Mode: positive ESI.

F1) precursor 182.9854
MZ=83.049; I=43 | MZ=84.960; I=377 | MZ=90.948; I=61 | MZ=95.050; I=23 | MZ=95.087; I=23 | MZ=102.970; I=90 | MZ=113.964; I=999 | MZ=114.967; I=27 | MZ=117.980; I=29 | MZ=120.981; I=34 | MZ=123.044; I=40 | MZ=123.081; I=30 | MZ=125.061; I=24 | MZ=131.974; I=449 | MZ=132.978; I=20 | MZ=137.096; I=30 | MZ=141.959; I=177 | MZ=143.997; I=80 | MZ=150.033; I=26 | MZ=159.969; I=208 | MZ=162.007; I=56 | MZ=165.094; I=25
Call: Likely inorganic or metal-containing ion. Retention time: 2.0 min.

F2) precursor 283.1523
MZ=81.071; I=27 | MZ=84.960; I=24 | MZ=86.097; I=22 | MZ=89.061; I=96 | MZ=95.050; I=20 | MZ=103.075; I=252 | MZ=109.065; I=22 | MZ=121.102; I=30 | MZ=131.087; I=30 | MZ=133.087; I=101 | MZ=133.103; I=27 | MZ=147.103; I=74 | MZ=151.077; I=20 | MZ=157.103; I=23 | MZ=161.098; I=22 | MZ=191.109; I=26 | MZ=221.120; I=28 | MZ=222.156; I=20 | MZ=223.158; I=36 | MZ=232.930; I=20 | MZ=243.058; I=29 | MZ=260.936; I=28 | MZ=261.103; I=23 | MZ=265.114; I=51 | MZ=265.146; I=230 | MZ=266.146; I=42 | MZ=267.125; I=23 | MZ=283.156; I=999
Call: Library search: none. No confident formula. Low-mass fragments fit 103.075 C5H11O2+, 86.097 C5H12N+, 81.071 C6H9+. Retention time: 2.0 min.

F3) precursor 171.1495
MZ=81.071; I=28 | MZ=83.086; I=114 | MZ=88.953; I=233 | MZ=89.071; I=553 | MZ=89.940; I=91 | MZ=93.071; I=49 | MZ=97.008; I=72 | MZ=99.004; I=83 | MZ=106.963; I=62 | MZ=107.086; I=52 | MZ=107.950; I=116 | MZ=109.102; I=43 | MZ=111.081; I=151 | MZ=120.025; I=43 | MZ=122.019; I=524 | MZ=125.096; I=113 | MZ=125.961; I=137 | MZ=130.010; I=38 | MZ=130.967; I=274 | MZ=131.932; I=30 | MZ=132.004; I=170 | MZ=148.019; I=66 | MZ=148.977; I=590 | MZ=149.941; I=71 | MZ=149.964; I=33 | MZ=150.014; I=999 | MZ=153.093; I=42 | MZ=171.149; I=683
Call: Best ion formula, uncertain: C9H19N2O+. Possibly formed in the source. Much of the strong signal is not assigned to this ion. Retention time: 2.0 min.

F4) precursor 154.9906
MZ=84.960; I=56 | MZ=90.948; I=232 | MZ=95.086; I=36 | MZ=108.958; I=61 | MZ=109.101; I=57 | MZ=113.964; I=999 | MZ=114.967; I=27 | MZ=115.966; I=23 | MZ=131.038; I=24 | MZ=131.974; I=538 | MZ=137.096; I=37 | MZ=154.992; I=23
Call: Probably not a sample metabolite as such: iron adduct ion, FeC4H7N2O+. Retention time: 2.0 min.

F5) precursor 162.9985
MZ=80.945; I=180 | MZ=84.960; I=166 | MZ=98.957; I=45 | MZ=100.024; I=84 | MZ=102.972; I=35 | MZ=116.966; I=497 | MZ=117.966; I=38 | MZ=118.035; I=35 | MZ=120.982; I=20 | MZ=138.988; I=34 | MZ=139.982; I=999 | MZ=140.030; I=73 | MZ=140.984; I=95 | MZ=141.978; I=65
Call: Likely inorganic or metal-containing ion. Retention time: 2.0 min.

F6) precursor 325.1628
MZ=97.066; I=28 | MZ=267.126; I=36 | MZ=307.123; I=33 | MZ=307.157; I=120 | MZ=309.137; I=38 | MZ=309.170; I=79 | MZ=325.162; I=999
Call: Best ion formula, uncertain: C15H26NaO6+. This scan alone may not settle the call. Retention time: 2.0 min.

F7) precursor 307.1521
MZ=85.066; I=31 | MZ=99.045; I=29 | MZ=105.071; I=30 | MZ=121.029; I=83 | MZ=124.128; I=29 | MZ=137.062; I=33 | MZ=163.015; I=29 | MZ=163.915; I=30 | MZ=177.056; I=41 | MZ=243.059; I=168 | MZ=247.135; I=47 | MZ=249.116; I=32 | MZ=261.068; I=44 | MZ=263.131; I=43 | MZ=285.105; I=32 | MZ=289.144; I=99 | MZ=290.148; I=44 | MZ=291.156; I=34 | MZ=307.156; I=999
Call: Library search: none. No confident formula. Low-mass fragments fit 105.071 C8H9+, 99.045 C5H7O2+. Retention time: 2.0 min.

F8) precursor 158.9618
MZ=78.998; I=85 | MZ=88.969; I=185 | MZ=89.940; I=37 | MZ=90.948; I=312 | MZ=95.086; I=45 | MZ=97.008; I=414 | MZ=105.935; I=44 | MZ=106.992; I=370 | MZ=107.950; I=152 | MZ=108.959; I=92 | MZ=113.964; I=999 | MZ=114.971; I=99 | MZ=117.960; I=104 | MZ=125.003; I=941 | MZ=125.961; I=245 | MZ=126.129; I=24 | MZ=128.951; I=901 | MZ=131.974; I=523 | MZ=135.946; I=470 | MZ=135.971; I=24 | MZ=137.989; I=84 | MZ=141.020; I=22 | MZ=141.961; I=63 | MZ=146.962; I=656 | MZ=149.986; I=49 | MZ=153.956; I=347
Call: Likely inorganic or metal-containing ion. Retention time: 2.0 min.

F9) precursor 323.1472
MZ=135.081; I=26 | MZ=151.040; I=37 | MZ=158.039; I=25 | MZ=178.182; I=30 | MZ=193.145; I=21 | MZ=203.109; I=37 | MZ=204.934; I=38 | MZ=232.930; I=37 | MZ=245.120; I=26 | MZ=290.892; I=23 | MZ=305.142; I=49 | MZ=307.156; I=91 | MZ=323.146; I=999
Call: Best ion formula, uncertain: C15H24NaO6+. This scan alone may not settle the call. Retention time: 2.1 min.

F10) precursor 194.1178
MZ=89.060; I=18 | MZ=93.070; I=17 | MZ=95.049; I=13 | MZ=103.075; I=11 | MZ=105.070; I=11 | MZ=107.049; I=38; annotation=C7H7O+ | MZ=107.086; I=11 | MZ=109.959; I=20 | MZ=113.964; I=66 | MZ=121.028; I=30; annotation=C7H5O2+ | MZ=122.060; I=11 | MZ=131.974; I=33 | MZ=133.101; I=19 | MZ=135.044; I=512; annotation=C8H7O2+ | MZ=136.047; I=55 | MZ=140.071; I=15 | MZ=149.060; I=47; annotation=C9H9O2+ | MZ=149.962; I=16 | MZ=150.055; I=93; annotation=C8H8NO2+ | MZ=166.050; I=20 | MZ=170.973; I=17 | MZ=172.977; I=16 | MZ=177.055; I=172 | MZ=178.049; I=123 | MZ=194.118; I=999; annotation=C11H16NO2+ precursor
Call: Ion C11H16NO2+, likely [M+H]+ of C11H15NO2; structure open. Retention time: 2.1 min.

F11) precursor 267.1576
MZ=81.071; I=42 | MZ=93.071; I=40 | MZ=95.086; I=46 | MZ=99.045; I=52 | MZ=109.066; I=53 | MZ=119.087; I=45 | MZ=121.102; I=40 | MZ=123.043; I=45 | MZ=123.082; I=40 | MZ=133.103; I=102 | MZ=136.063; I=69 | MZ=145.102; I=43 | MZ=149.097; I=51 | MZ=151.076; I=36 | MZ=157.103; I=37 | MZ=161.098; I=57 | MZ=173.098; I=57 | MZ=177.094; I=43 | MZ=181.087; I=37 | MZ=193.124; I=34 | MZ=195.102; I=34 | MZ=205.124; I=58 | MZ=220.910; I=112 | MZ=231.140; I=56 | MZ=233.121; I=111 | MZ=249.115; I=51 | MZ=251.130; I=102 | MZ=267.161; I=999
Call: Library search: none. No confident formula. Low-mass fragments fit 99.045 C5H7O2+, 95.086 C7H11+, 81.071 C6H9+. Retention time: 2.1 min.

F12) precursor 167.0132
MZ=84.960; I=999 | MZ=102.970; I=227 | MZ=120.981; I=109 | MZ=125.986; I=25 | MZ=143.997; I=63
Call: Likely inorganic or metal-containing ion. Retention time: 2.1 min.

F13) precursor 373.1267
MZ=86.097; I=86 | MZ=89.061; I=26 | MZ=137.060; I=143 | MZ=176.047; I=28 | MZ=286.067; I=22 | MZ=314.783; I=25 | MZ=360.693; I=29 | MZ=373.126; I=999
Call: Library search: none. No confident formula. Low-mass fragments fit 89.061 C4H9O2+, 86.097 C5H12N+. Retention time: 2.1 min.

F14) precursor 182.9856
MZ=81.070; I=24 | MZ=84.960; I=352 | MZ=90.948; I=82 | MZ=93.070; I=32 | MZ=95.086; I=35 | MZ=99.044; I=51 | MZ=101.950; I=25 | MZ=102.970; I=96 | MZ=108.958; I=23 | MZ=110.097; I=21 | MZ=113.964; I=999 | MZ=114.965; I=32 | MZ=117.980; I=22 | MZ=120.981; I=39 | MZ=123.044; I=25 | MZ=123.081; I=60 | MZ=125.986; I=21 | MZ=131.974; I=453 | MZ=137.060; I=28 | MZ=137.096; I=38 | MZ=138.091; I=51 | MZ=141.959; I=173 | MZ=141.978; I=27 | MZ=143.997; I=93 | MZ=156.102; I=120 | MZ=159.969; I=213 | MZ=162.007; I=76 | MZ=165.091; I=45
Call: Likely inorganic or metal-containing ion. Retention time: 2.1 min.

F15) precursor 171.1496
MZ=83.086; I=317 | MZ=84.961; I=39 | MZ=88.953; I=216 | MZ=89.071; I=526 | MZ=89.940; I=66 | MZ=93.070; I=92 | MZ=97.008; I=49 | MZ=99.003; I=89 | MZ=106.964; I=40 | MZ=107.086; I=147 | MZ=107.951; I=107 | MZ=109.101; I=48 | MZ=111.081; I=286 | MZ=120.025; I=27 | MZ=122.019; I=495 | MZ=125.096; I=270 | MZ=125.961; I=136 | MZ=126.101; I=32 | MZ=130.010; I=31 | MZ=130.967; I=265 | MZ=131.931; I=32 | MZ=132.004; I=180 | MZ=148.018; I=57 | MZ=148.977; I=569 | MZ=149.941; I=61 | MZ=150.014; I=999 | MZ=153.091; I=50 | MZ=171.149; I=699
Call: Best ion formula, uncertain: C9H19N2O+. The call may need more than this one scan. Much of the strong signal is not assigned to this ion. Retention time: 2.1 min.

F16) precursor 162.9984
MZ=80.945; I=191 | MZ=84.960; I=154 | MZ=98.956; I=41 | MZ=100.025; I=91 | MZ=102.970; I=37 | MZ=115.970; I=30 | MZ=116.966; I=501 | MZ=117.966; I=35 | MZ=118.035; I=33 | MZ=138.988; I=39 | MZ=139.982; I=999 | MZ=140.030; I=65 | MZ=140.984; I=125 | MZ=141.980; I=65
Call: Likely inorganic or metal-containing ion. Retention time: 2.1 min.

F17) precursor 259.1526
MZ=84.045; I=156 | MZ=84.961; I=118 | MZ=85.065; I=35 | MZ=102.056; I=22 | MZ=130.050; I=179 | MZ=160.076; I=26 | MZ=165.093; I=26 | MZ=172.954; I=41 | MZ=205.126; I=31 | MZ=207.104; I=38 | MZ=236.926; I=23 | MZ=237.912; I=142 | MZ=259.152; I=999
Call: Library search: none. No confident formula. Low-mass fragments fit 85.065 C5H9O+, 84.045 C4H6NO+. Retention time: 2.1 min.

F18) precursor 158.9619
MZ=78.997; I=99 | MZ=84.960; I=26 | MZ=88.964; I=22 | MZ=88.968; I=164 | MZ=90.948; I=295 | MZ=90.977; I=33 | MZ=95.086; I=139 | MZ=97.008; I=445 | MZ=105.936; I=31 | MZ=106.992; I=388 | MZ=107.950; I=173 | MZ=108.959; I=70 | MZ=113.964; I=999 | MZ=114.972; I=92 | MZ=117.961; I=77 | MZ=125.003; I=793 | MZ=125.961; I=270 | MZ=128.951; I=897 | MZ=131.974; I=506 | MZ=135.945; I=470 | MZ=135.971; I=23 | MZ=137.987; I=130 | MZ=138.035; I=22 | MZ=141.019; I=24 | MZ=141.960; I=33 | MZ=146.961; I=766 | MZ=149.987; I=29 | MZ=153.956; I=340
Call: Likely inorganic or metal-containing ion. Retention time: 2.1 min.

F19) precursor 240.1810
MZ=89.061; I=60; annotation=C4H9O2+ (piece *COCCOC) | MZ=103.075; I=999; annotation=C5H11O2+ (piece *CCOCCOC) | MZ=104.079; I=82 | MZ=133.087; I=34 | MZ=147.102; I=192; annotation=C7H15O3+ (piece *CCOCCOCCOC) | MZ=177.093; I=20 | MZ=194.946; I=39 | MZ=195.104; I=33 | MZ=223.135; I=23 | MZ=223.154; I=137; annotation=C10H23O5+
Call: Likely Tetraglyme, COCCOCCOCCOCCOC (C10H22O5, [M+NH4]+). Likely class: Organooxygen compounds. Retention time: 2.2 min.
Ranked candidates for C10H22O5 [M+NH4]+: Tetraglyme, COCCOCCOCCOCCOC (0.87) | something else (0.13)

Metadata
Organism or sample type: Zea mays with Bacillus subtilis
MS platform: Q-Exactive
Preparation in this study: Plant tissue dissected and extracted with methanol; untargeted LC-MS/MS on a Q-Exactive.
Material: corn plant tissue
Treatment: Bacillus subtilis inoculation
Extract: methanol
Project: Corn-Bacillus Interaction V
